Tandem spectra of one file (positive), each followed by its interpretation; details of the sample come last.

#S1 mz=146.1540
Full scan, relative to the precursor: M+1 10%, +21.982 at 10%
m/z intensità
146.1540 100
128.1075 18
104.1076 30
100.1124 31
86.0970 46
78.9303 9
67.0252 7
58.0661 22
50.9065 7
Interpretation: Likely formula C8H19NO ([M+H]+, ion C8H20NO+). (p = 0.88). tR 3.4 min.
Assigned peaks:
- m/z 146.1540 precursor
- m/z 104.1076 C5H14NO+
- m/z 100.1124 C6H14N+
- m/z 86.0970 C5H12N+
- m/z 58.0661 C3H8N+
Possible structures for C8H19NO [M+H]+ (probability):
- 0.31 N-ethyl-N-propylpropan-1-amine oxide, CCC[N+]([O-])(CC)CCC
- 0.06 CCCC[N+](C)([O-])CCC (in silico)
- 0.63 none of these

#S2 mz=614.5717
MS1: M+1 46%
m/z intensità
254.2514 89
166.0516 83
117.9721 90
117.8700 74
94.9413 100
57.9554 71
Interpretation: Ion formula probably C37H76NO5+. This scan alone may not settle the call. Much of the strong signal is not assigned to this ion. tR 3.4 min.

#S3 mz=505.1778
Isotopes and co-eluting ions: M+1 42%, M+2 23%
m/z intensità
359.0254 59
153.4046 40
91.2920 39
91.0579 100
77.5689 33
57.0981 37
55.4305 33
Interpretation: Likely siloxane background ion. (p = 0.95). tR 3.4 min.

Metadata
Sample origin: Homo sapiens
Acquired on: Thermo Scientific Q Exactive Orbitrap
Time: run-in start (before transplantation)
Material: cerebrospinal fluid
Clinical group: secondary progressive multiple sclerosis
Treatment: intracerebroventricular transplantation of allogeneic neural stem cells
Method: lipidomics positive mode
Sample metadata: time group: START
Title: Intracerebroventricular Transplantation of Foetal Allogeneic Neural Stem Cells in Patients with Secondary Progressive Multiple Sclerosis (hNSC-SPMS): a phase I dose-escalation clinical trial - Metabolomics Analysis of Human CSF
